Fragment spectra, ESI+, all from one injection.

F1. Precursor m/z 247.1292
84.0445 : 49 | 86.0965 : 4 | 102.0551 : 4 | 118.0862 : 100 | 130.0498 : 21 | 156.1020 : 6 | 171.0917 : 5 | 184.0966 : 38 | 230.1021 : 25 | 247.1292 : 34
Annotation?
[M+H]+ of C10H18N2O5, probably gamma-glutamylvaline, CC(C)C(NC(=O)CCC(N)C(=O)O)C(=O)O. Eluted at 20 s.
Possible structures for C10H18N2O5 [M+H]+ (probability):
  gamma-glutamylvaline, CC(C)C(NC(=O)CCC(N)C(=O)O)C(=O)O (72%)
  2-amino-5-[[(1S)-1-carboxybutyl]amino]-5-oxopentanoic acid, CCCC(NC(=O)CCC(N)C(=O)O)C(=O)O (8%)
  none of these (20%)
Assigned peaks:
  m/z 247.1292 C10H19N2O5+ precursor
  m/z 230.1021 C10H16NO5+
  m/z 184.0966 C9H14NO3+
  m/z 156.1020 C8H14NO2+
  m/z 130.0498 C5H8NO3+ from *C(=O)CCC(N)C(=O)O
  m/z 118.0862 C5H12NO2+ from *NC(C(=O)O)C(C)C
  m/z 84.0445 C4H6NO+

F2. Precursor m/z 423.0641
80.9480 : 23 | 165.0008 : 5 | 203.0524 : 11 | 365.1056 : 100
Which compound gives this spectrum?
Likely metal adduct ion. Eluted at 21 s.

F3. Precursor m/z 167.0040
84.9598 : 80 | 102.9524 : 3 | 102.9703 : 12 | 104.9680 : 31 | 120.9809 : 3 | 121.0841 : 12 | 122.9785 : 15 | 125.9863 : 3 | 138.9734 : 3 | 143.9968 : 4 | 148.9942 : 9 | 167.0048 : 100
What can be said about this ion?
Likely inorganic or metal-containing ion. Eluted at 21 s.

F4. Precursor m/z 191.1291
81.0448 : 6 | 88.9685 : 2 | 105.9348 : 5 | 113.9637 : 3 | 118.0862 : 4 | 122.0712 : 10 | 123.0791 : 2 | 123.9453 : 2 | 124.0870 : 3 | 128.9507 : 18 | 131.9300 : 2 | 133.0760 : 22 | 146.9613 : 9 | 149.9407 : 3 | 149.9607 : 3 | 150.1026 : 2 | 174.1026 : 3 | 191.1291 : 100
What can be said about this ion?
Ion formula probably C10H15N4+. Eluted at 22 s.

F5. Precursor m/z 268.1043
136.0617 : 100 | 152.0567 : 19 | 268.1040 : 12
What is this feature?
Likely Adenosine, Nc1ncnc2c1ncn2C1OC(CO)C(O)C1O or a close isomer (C10H13N5O4, [M+H]+). Eluted at 26 s.
Possible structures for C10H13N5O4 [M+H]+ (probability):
  Adenosine, Nc1ncnc2c1ncn2C1OC(CO)C(O)C1O (41%)
  none of these (59%)
Assigned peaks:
  m/z 268.1040 C10H14N5O4+ precursor
  m/z 152.0567 C5H6N5O+
  m/z 136.0617 C5H6N5+

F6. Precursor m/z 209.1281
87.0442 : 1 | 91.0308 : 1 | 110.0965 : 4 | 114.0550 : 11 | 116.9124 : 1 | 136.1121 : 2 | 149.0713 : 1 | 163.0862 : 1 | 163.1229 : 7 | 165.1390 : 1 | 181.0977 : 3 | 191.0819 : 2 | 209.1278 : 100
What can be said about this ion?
Ion formula probably C11H17N2O2+. This scan alone may not settle the call. Eluted at 26 s.
Assigned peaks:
  m/z 209.1278 C11H17N2O2+ precursor
  m/z 181.0977 C9H13N2O2+
  m/z 165.1390 C10H17N2+
  m/z 163.1229 C10H15N2+
  m/z 163.0862 C9H11N2O+
  m/z 149.0713 C8H9N2O+
  m/z 136.1121 C9H14N+
  m/z 114.0550 C5H8NO2+
  m/z 110.0965 C7H12N+
  m/z 87.0442 C4H7O2+

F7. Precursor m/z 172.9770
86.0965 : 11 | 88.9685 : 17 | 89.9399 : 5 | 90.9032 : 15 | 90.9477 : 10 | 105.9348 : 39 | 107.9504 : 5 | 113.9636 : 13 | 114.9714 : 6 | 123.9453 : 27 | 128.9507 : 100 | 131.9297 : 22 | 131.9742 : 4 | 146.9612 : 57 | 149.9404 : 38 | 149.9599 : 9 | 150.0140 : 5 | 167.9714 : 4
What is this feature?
Likely inorganic or metal-containing ion. Eluted at 27 s.

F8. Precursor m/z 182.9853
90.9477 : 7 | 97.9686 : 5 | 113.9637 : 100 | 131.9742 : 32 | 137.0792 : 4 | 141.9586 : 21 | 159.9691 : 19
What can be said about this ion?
Likely inorganic or metal-containing ion. Eluted at 27 s.

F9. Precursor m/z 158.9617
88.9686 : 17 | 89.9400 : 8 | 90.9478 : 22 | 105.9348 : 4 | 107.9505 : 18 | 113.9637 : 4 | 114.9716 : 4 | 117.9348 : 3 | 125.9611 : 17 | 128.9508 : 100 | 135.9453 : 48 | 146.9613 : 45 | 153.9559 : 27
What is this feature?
Likely inorganic or metal-containing ion. Eluted at 34 s.

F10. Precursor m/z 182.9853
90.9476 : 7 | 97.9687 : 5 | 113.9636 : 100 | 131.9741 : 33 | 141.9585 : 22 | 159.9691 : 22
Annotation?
Likely inorganic or metal-containing ion. Eluted at 58 s.

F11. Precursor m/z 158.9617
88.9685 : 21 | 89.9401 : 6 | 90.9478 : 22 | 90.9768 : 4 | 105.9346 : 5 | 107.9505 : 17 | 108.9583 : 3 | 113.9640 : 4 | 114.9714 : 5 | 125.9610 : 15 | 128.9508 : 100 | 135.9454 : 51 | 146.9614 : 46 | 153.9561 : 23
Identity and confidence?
Likely inorganic or metal-containing ion. Eluted at 81 s.

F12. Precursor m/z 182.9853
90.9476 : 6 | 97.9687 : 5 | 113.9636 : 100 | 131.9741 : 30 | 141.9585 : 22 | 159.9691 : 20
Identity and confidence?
Likely inorganic or metal-containing ion. Eluted at 94 s.

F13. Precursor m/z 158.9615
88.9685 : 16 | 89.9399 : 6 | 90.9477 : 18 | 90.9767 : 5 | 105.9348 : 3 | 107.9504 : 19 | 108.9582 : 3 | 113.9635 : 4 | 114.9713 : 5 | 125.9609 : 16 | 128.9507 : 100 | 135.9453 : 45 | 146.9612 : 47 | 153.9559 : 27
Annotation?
Likely inorganic or metal-containing ion. Eluted at 107 s.

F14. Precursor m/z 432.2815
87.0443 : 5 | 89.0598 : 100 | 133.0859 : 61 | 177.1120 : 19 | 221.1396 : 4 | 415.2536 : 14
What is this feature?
[M+NH4]+ of C18H38O10, probably Nonaethylene glycol, OCCOCCOCCOCCOCCOCCOCCOCCOCCO. Class: Organooxygen compounds. Eluted at 144 s.
Possible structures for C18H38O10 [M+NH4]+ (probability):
  Nonaethylene glycol, OCCOCCOCCOCCOCCOCCOCCOCCOCCO (88%)
  none of these (12%)
Assigned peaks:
  m/z 415.2536 C18H39O10+
  m/z 177.1120 C8H17O4+ from *CCOCCOCCOCCO
  m/z 133.0859 C6H13O3+ from *CCOCCOCCO
  m/z 89.0598 C4H9O2+ from *CCOCCO
  m/z 87.0443 C4H7O2+

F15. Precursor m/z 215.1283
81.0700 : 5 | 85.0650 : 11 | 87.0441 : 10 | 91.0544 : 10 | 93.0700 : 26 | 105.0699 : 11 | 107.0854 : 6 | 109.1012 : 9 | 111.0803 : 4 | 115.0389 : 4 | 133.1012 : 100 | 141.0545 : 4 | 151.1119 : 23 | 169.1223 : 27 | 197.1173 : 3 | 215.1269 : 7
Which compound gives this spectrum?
Tentatively the lipid FA 11:2;O2 (C11H18O4, [M+H]+). Eluted at 168 s.
Assigned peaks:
  m/z 215.1269 C11H19O4+ precursor
  m/z 169.1223 C10H17O2+
  m/z 151.1119 C10H15O+
  m/z 133.1012 C10H13+
  m/z 109.1012 C8H13+
  m/z 107.0854 C8H11+
  m/z 105.0699 C8H9+
  m/z 93.0700 C7H9+
  m/z 91.0544 C7H7+
  m/z 87.0441 C4H7O2+
  m/z 85.0650 C5H9O+
  m/z 81.0700 C6H9+

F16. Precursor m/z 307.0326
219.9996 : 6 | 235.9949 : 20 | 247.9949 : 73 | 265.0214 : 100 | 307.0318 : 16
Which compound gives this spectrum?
Ion formula probably C12H11N4O2S2+. Eluted at 176 s.
Assigned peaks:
  m/z 307.0318 C12H11N4O2S2+ precursor
  m/z 265.0214 C10H9N4OS2+
  m/z 247.9949 C10H6N3OS2+
  m/z 235.9949 C9H6N3OS2+
  m/z 219.9996 C9H6N3S2+

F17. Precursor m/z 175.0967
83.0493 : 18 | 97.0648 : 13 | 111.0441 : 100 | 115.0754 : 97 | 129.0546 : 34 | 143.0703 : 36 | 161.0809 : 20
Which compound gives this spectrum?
[M+H]+ of C8H14O4, probably Dimethyl adipate, COC(=O)CCCCC(=O)OC. Class: Fatty Acyls. Eluted at 185 s.
Possible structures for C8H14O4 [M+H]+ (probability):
  Dimethyl adipate, COC(=O)CCCCC(=O)OC (75%)
  none of these (25%)
Assigned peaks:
  m/z 161.0809 C7H13O4+
  m/z 143.0703 C7H11O3+
  m/z 129.0546 C6H9O3+
  m/z 115.0754 C6H11O2+ from *CCCCC(=O)OC
  m/z 111.0441 C6H7O2+
  m/z 97.0648 C6H9O+
  m/z 83.0493 C5H7O+

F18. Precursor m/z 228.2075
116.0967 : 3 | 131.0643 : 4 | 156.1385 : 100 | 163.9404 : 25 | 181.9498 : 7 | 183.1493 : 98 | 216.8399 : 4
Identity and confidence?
Ion formula probably C12H26N3O+. Eluted at 185 s.
Assigned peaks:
  m/z 183.1493 C10H19N2O+
  m/z 156.1385 C9H18NO+

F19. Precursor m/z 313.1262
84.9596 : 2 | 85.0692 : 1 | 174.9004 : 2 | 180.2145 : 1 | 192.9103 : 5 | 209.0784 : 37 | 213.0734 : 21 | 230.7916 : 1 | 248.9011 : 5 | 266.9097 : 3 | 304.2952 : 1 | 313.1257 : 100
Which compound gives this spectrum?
C13H22NaO7+; most likely C13H22O7 as [M+Na]+. No structure assigned. This scan alone may not settle the call. Eluted at 193 s.
Possible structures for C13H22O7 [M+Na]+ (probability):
  COC(=O)CC(C)OC(=O)CC(C)OC(=O)CC(C)O (9%)
  4-[3-(5-hydroxypentanoyloxy)butanoyloxy]butanoic acid, CC(CC(=O)OCCCC(=O)O)OC(=O)CCCCO (3%)
  none of these (88%)
Assigned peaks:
  m/z 313.1257 C13H22NaO7+ precursor
  m/z 213.0734 C8H14NaO5+
  m/z 209.0784 C9H14NaO4+

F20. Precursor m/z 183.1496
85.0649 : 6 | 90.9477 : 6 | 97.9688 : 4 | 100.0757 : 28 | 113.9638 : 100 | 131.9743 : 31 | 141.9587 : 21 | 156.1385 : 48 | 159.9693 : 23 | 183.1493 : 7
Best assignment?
The ion is C10H19N2O+. This scan alone may not settle the call. Some main peaks are unassigned, so the spectrum may be mixed. Eluted at 197 s.

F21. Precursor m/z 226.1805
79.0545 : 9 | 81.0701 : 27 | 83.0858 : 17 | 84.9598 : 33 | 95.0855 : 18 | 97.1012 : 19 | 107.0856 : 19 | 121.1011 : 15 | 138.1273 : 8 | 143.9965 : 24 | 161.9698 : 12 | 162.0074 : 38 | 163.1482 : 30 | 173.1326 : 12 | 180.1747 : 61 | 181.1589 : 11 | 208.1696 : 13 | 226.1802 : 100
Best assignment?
Ion formula probably C13H24NO2+. Eluted at 216 s.
Assigned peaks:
  m/z 226.1802 C13H24NO2+ precursor
  m/z 208.1696 C13H22NO+
  m/z 181.1589 C12H21O+
  m/z 180.1747 C12H22N+
  m/z 173.1326 C13H17+
  m/z 163.1482 C12H19+
  m/z 138.1273 C9H16N+
  m/z 121.1011 C9H13+
  m/z 107.0856 C8H11+
  m/z 97.1012 C7H13+
  m/z 95.0855 C7H11+
  m/z 83.0858 C6H11+
  m/z 81.0701 C6H9+
  m/z 79.0545 C6H7+

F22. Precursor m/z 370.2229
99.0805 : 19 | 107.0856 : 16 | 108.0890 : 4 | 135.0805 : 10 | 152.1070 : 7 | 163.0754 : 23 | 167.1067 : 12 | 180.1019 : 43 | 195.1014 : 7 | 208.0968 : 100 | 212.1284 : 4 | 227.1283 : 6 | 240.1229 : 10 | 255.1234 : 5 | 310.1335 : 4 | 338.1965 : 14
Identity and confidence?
Tentative formulas, best first: C19H32NO6+ 0.74. If C19H32NO6+: assigned ions: 338.1965 C18H28NO5+, 255.1234 C13H19O5+, 240.1229 C12H18NO4+, 227.1283 C12H19O4+, 208.0968 C11H14NO3+, 195.1014 C11H15O3+, 180.1019 C10H14NO2+, 167.1067 C10H15O2+, 163.0754 C10H11O2+, 152.1070 C9H14NO+, 135.0805 C9H11O+, 107.0856 C8H11+, 99.0805 C6H11O+. Losses from the precursor: CH4O to 338.1965. Eluted at 225 s.

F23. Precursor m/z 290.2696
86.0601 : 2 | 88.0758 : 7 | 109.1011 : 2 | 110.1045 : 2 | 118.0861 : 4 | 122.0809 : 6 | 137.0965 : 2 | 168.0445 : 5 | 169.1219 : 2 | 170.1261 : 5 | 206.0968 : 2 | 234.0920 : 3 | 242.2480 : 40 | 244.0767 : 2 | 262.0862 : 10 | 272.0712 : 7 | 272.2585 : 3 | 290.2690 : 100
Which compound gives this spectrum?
Ion formula probably C16H36NO3+. Eluted at 245 s.
Assigned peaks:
  m/z 290.2690 C16H36NO3+ precursor
  m/z 272.2585 C16H34NO2+
  m/z 242.2480 C15H32NO+
  m/z 122.0809 C4H12NO3+
  m/z 118.0861 C5H12NO2+
  m/z 109.1011 C8H13+
  m/z 88.0758 C4H10NO+
  m/z 86.0601 C4H8NO+

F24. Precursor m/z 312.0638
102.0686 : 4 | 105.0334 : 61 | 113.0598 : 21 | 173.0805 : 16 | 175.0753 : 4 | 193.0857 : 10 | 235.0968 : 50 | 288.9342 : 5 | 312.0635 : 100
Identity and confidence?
The ion is C18H11NNaO3+. Another ion of the same compound would help confirm this. Eluted at 246 s.

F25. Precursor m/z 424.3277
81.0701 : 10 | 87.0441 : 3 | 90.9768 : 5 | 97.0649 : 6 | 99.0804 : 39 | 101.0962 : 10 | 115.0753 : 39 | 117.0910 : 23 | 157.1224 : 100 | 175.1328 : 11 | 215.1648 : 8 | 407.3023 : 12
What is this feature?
[M+NH4]+ of C21H42O7; best candidate, uncertain: C=CCOCC(C)OCC(C)OCC(C)OCC(C)OCC(C)OCC(C)O. Eluted at 250 s.
Possible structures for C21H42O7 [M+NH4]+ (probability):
  C=CCOCC(C)OCC(C)OCC(C)OCC(C)OCC(C)OCC(C)O (63%)
  none of these (37%)
Assigned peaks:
  m/z 407.3023 C21H43O7+
  m/z 215.1648 C12H23O3+
  m/z 175.1328 C9H19O3+
  m/z 157.1224 C9H17O2+
  m/z 117.0910 C6H13O2+
  m/z 115.0753 C6H11O2+
  m/z 101.0962 C6H13O+
  m/z 99.0804 C6H11O+
  m/z 97.0649 C6H9O+
  m/z 81.0701 C6H9+

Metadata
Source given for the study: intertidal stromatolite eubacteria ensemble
Instrument: Q Exactive
Preparation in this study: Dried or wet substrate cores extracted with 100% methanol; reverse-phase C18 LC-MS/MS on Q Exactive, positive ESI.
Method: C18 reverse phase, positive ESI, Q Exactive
Setting: Middle of pool
Time: day 2
Extract: methanol (100%)
Core depth: 0-1cm
Material: stromatolite substrate core
Dataset: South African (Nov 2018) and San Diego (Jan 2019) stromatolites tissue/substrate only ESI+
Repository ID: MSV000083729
